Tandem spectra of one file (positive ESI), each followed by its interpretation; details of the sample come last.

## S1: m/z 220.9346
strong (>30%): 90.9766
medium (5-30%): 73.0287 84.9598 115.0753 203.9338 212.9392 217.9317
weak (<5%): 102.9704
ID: Reads as inorganic or metal-containing ion. (p = 0.80). Observed at 107 s.

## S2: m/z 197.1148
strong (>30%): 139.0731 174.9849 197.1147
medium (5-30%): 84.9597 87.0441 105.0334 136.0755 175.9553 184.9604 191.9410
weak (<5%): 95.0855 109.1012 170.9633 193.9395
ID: Best ion formula, uncertain: C9H18NaO3+. The call may need more than this one scan. Observed at 109 s.

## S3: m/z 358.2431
strong (>30%): 87.0441 [C4H7O2+] 89.0598 [C4H9O2+] 103.0389 [C4H7O3+] 133.0861 175.0965 [C8H15O4+ loss of C7H21NO4]
medium (5-30%): 129.0545 [C6H9O3+] 131.0703 [C6H11O3+] 147.0654 [C6H11O4+] 253.9132 262.9178 263.1491 [C12H23O6+ loss of C3H13NO2] 312.8777 318.8790 323.1700
ID: Best ion formula, uncertain: C15H36NO8+. Another ion of the same compound would help confirm this. (p = 0.76). Observed at 114 s.

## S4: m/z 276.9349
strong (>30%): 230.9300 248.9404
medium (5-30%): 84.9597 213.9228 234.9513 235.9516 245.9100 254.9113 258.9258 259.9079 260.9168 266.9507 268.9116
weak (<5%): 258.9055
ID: Reads as inorganic or metal-containing ion. (p = 0.80). Observed at 108 s.

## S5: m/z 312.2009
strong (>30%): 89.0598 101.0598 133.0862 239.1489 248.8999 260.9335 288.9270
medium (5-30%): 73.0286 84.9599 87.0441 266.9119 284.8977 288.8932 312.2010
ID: Best ion formula, uncertain: C13H30NO7+. A better scan would help confirm this. Some main peaks are unassigned, so the spectrum may be mixed. Observed at 116 s.

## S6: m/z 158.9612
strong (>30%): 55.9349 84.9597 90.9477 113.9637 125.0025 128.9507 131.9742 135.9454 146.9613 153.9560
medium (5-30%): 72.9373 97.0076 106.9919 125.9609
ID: Reads as inorganic or metal-containing ion. (p = 0.80). Observed at 109 s.

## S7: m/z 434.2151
strong (>30%): 89.0597 [C4H9O2+] 109.0049 [C2H6O3P+] 133.0858 135.0205 [C4H8O3P+] 153.0311 [C4H10O4P+] 417.1880 [C16H34O10P+ loss of NH3]
medium (5-30%): 133.1015 179.0470 [C6H12O4P+] 241.0833 [C8H18O6P+ loss of C8H19NO4] 247.0310 291.0208 351.0431 364.9882
weak (<5%): 215.0726
ID: Ion C16H37NO10P+, likely [M+NH4]+ of C16H33O10P; structure open. (p = 0.76). Observed at 125 s.
Structure candidates for C16H33O10P [M+NH4]+, most likely first: 18% O=P1(O)CCOCCOCCOCCOCCOCCOCCOCCO1 (in silico) | 82% none of these

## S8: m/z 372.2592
strong (>30%): 89.0597 [C4H9O2+] 103.0389 [C4H7O3+] 133.0859 327.2011 [C14H31O8+ loss of C2H7N]
medium (5-30%): 87.0441 [C4H7O2+] 99.0441 [C5H7O2+] 131.0703 [C6H11O3+] 147.0652 [C6H11O4+] 177.1120 191.0916 [C8H15O5+ loss of C8H23NO3] 235.1174 337.1493 372.2588 [C16H38NO8+ precursor]
weak (<5%): 239.1490 [C10H23O6+ loss of C6H15NO2]
ID: Ion C16H38NO8+, likely [M+NH4]+ of C16H34O8; structure open. (p = 0.83). Observed at 123 s.
Structure candidates for C16H34O8 [M+NH4]+, most likely first: 13% CCOCCOCCOCCOCCOCCOCCOCCO | 87% none of these

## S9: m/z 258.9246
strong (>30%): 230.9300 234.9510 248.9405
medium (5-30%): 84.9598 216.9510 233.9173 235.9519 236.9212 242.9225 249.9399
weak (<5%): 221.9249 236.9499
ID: Reads as inorganic or metal-containing ion. (p = 0.80). Observed at 122 s.

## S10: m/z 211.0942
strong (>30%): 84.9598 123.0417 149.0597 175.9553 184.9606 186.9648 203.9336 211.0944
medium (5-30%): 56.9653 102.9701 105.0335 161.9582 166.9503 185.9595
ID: Best ion formula, uncertain: C9H16NaO4+. A better scan would help confirm this. Some main peaks are unassigned, so the spectrum may be mixed. Observed at 111 s.

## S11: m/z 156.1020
strong (>30%): 94.0651 [C6H8N+ loss of C2H6O2] 156.1020 [C8H14NO2+ precursor]
medium (5-30%): 67.0545 [C5H7+ loss of C3H7NO2] 74.9310 84.9598 113.9636 138.0913 [C8H12NO+ loss of H2O]
weak (<5%): 56.9653 95.0684 96.0443 [C5H6NO+ loss of C3H8O] 102.9704 143.9969
ID: Ion C8H14NO2+, likely [M+H]+ of C8H13NO2; structure open. (p = 0.81). Observed at 108 s.

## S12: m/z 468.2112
strong (>30%): 89.0597 [C4H9O2+] 133.0860 371.2277 [C16H35O9+ loss of H3NO3S]
medium (5-30%): 177.1122 388.2553
weak (<5%): 125.0002 372.2312
ID: [M+NH4]+ of C16H34O12S; best candidate, uncertain: O=S(=O)(O)OCCOCCOCCOCCOCCOCCOCCOCCO. Likely class: Organic sulfuric acids and derivatives. (p = 0.65). Observed at 115 s.
Structure candidates for C16H34O12S [M+NH4]+, most likely first: 65% O=S(=O)(O)OCCOCCOCCOCCOCCOCCOCCOCCO | 35% none of these

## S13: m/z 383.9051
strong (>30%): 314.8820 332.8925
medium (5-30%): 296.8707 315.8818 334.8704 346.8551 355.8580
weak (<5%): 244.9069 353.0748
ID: Reads as inorganic or metal-containing ion. (p = 0.80). Observed at 121 s.

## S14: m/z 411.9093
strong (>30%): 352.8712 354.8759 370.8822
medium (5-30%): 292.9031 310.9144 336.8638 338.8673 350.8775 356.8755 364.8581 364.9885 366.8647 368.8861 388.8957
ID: Reads as inorganic or metal-containing ion. (p = 0.80). Observed at 116 s.

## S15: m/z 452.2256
strong (>30%): 89.0597 [C4H9O2+] 109.0050 [C2H6O3P+] 133.0861 153.0309 [C4H10O4P+] 435.1974
medium (5-30%): 90.9943 135.0207 [C4H8O3P+] 177.1122 179.0470 [C6H12O4P+] 197.0572 [C6H14O5P+] 285.1110 327.1388 371.2269 436.2052
ID: Best ion formula, uncertain: C16H39NO11P+. Another ion of the same compound would help confirm this. (p = 0.75). Observed at 124 s.

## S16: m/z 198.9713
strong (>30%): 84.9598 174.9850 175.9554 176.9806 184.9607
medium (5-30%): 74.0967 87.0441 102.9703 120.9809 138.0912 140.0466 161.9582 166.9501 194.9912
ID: Reads as inorganic or metal-containing ion. (p = 0.80). Observed at 126 s.

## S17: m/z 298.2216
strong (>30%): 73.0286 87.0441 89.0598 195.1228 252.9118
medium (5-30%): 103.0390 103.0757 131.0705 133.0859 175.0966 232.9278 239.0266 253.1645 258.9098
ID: Precursor loses C2H7N to 253.1645. Low-mass fragments fit 89.0598 C4H9O2+, 87.0441 C4H7O2+, 73.0286 C3H5O2+. Often a marker: 89.0598 (polyethylene glycol unit); isomers are possible. No confident formula. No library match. Observed at 120 s.

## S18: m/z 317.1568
strong (>30%): 87.0441 [C4H7O2+] 102.0913 259.1147 [C10H20NaO6+ loss of C3H6O] 317.1570 [C13H26NaO7+ precursor]
medium (5-30%): 81.0701 [C6H9+] 88.0474 103.0947 123.1170 [C9H15+ loss of C4H11NaO7] 149.0603 [C9H9O2+ loss of C4H17NaO5] 150.0633 175.0965 [C8H15O4+ loss of C5H11NaO3] 231.0873
weak (<5%): 84.9600 309.8890
ID: Best ion formula, uncertain: C13H26NaO7+. Another ion of the same compound would help confirm this. (p = 0.55). Observed at 120 s.

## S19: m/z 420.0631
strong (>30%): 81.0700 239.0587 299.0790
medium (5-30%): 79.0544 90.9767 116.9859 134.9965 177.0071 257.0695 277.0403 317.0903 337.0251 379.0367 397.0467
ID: Low-mass fragments fit 81.0700 C6H9+, 79.0544 C6H7+. No confident formula. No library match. Observed at 124 s.

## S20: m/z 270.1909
strong (>30%): 59.0496 [C3H7O+] 89.0597 [C4H9O2+ loss of C7H19NO4] 103.0753 [C5H11O2+ loss of C6H17NO4] 133.0859 147.1015 [C7H15O3+ loss of C4H13NO3] 253.1643 [C11H25O6+ loss of NH3]
medium (5-30%): 84.9598 177.1117 191.9407 200.9465 209.0221 233.9183 242.9224
ID: [M+NH4]+ of C11H24O6, probably 2,5,8,11,14-Pentaoxahexadecan-16-ol, COCCOCCOCCOCCOCCO. Likely class: Organooxygen compounds. (p = 0.90). Observed at 118 s.
Structure candidates for C11H24O6 [M+NH4]+, most likely first: 90% 2,5,8,11,14-Pentaoxahexadecan-16-ol, COCCOCCOCCOCCOCCO | 10% none of these

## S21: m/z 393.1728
strong (>30%): 393.1718 [C15H30NaO10+ precursor]
medium (5-30%): 149.0233 [C8H5O3+] 150.0266 261.1299 [C10H22NaO6+ loss of C5H8O4] 319.1360 [C12H24NaO8+ loss of C3H6O2]
weak (<5%): 57.0704 [C4H9+] 71.0859 [C5H11+] 151.0281 167.0343 [C8H7O4+] 347.1679 [C14H28NaO8+ loss of CH2O2] 347.8587 364.9899 375.8526
ID: Best ion formula, uncertain: C15H30NaO10+. (p = 0.64). Observed at 116 s.

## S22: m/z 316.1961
strong (>30%): 87.0441 [C4H7O2+] 102.0913 [C5H12NO+]
medium (5-30%): 123.1170 [C9H15+ loss of C3H15NO8] 131.0703 [C6H11O3+ loss of C6H19NO5] 149.0597 [C9H9O2+ loss of C3H21NO6] 150.0629 175.0966 259.1151
weak (<5%): 89.0597 [C4H9O2+] 263.1487 [C12H23O6+ loss of 2 H2O + NH3]
ID: Best ion formula, uncertain: C12H30NO8+. Another ion of the same compound would help confirm this. (p = 0.78). Observed at 114 s.

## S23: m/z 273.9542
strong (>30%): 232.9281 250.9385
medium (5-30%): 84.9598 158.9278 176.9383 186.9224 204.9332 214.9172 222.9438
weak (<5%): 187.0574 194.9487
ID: Reads as inorganic or metal-containing ion. (p = 0.80). Observed at 114 s.

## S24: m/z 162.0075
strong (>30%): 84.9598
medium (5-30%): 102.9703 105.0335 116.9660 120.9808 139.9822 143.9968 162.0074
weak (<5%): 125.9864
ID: Reads as metal adduct ion. (p = 0.64). Observed at 112 s.

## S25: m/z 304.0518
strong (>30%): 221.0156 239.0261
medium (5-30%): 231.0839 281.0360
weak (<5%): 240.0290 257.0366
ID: Reads as metal adduct ion. (p = 0.55). Observed at 122 s.

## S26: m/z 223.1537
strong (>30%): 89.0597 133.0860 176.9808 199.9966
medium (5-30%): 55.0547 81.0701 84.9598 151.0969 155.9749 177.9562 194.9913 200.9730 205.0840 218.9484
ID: Ion C10H23O5+, likely [M+H]+ of C10H22O5; structure open. Some main peaks are unassigned, so the spectrum may be mixed. Observed at 122 s.

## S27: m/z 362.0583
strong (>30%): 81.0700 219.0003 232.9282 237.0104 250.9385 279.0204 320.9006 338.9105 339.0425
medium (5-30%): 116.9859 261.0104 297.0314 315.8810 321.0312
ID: Low-mass fragments fit 81.0700 C6H9+. No confident formula. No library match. Observed at 112 s.

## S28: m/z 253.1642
strong (>30%): 59.0496 [C3H7O+ loss of C8H18O5] 87.0442 [C4H7O2+ loss of C7H18O4] 89.0598 [C4H9O2+ loss of C7H16O4] 103.0754 [C5H11O2+ loss of C6H14O4] 248.9404
medium (5-30%): 84.9599 133.0859 147.1016 [C7H15O3+ loss of C4H10O3] 203.9348 212.9391 217.9319 226.9377 230.9302 234.9519
ID: Tentatively 2,5,8,11,14-Pentaoxahexadecan-16-ol, COCCOCCOCCOCCOCCO or a related isomer (C11H24O6, [M+H]+). Likely class: Organooxygen compounds. (p = 0.57). Observed at 119 s.
Structure candidates for C11H24O6 [M+H]+, most likely first: 42% 2,5,8,11,14-Pentaoxahexadecan-16-ol, COCCOCCOCCOCCOCCO | 58% none of these

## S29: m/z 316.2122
strong (>30%): 87.0441 [C4H7O2+] 102.0913 [C5H12NO+] 149.0597 [C9H9O2+ loss of C7H21NO3] 316.2113 [C16H30NO5+ precursor]
medium (5-30%): 81.0699 [C6H9+] 105.0334 [C7H5O+] 123.1168 [C9H15+ loss of C7H15NO5] 131.0698 [C6H11O3+ loss of C10H19NO2] 150.0632 175.0965 [C8H15O4+ loss of C8H15NO] 259.1149
weak (<5%): 62.0603 [C2H8NO+] 115.0387 [C5H7O3+] 263.1483
ID: Ion C16H30NO5+, likely [M+H]+ of C16H29NO5; structure open. (p = 0.71). Observed at 119 s.
Structure candidates for C16H29NO5 [M+H]+, most likely first: 22% COC(=O)CCC(=O)OCCN1C(C)(C)CC(O)CC1(C)C | 9% CC1(C)CC(OC(=O)CCCC(=O)O)CC(C)(C)N1CCO (in silico) | 6% C=C(CC(=O)OC)OOCCN1C(C)(C)CC(O)CC1(C)C | 63% none of these

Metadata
Acquired on: Q Exactive
Study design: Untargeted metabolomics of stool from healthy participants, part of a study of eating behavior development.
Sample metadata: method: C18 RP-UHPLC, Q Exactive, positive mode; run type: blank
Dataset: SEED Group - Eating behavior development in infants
